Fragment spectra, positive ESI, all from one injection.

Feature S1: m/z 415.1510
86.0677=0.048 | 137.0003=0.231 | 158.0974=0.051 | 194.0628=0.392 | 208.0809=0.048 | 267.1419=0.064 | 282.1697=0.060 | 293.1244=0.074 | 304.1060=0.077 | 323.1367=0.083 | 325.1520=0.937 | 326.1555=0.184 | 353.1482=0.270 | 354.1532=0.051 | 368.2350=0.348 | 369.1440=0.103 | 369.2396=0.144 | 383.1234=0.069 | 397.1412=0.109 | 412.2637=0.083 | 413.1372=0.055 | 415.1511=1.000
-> Best ion formula, uncertain: C21H23N2O7+. Retention 3.0 min.

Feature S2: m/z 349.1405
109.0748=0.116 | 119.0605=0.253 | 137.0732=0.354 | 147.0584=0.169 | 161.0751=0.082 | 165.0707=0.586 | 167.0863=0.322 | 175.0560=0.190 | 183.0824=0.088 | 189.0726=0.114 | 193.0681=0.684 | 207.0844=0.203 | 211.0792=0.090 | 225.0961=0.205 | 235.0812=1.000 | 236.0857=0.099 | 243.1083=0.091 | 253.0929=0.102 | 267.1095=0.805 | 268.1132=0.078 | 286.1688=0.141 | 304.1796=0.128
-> Low-mass fragments fit 165.0707 C13H9+, 119.0605 C7H7N2+. Retention 3.1 min.

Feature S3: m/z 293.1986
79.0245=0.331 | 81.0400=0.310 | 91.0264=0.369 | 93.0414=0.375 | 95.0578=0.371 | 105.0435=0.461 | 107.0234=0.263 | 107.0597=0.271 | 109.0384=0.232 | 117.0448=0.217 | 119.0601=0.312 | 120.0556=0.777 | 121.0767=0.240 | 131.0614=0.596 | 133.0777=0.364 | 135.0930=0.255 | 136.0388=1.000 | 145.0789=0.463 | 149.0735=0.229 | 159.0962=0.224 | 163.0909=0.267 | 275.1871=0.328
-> Losses from the precursor: H2O to 275.1871. Low-mass fragments fit 119.0601 C7H7N2+, 117.0448 C7H5N2+, 107.0597 C6H7N2+. Retention 3.2 min.

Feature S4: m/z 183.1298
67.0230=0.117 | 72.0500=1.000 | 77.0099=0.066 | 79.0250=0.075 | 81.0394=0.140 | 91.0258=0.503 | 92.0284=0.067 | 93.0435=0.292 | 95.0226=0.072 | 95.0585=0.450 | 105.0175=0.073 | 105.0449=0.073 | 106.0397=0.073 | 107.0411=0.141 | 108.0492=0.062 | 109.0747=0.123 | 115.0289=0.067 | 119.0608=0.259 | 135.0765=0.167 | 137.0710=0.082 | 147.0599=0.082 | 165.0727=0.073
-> No confident match or formula. Retention 3.3 min.

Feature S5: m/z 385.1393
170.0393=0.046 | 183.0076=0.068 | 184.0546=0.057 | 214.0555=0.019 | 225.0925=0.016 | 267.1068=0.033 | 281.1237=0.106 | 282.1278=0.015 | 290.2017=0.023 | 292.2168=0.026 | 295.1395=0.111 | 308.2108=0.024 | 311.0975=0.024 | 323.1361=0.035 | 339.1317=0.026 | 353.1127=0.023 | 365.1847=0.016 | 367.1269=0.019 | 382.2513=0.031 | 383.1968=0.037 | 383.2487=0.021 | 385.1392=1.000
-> Losses from the precursor: H2O to 367.1269, CH4O to 353.1127, CH2O2 to 339.1317. Formula candidates: C18H20F3N2O4+, score 0.20. Retention 3.4 min.

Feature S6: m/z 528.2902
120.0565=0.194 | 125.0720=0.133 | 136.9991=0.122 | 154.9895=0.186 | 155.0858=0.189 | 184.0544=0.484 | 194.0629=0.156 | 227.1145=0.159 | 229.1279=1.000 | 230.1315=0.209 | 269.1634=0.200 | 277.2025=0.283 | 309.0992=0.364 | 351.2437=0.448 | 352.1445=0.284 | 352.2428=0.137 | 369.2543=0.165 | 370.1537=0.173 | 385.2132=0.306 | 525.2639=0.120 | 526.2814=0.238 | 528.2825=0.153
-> Low-mass fragments fit 155.0858 C12H11+. Retention 3.4 min.

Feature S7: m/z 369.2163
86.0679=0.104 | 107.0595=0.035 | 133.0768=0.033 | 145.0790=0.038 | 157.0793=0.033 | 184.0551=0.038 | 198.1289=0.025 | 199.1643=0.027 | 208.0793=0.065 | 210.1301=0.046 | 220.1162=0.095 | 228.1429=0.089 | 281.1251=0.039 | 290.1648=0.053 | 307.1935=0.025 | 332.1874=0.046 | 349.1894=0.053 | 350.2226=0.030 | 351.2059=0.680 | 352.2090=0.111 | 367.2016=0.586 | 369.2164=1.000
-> Losses from the precursor: H2O to 351.2059. Formula candidates: C22H29N2O3+, score 0.63. If right, neutral C22H28N2O3, [M+H]+. Assuming C22H29N2O3+: peaks explained: 351.2059 C22H27N2O2+, 133.0768 C8H9N2+, 107.0595 C6H7N2+. Retention 3.4 min.

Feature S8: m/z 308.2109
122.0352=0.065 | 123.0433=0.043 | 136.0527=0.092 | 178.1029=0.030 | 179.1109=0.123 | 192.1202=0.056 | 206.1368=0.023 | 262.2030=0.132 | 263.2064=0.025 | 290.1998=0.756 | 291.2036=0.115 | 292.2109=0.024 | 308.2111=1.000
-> Losses from the precursor: H2O to 290.1998. Formula candidates: C13H31N3O3P+, score 0.09. Retention 3.5 min.

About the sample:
Species: Ramaria formosa
Acquired on: impact HD
Study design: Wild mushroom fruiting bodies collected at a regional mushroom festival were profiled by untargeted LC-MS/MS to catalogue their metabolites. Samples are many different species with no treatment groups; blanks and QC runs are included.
Material: mushroom fruiting body tissue
Extract: methanol
Setting: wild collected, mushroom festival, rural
Study: Mount Pisgah Mushrooms 2019 Samples
Repository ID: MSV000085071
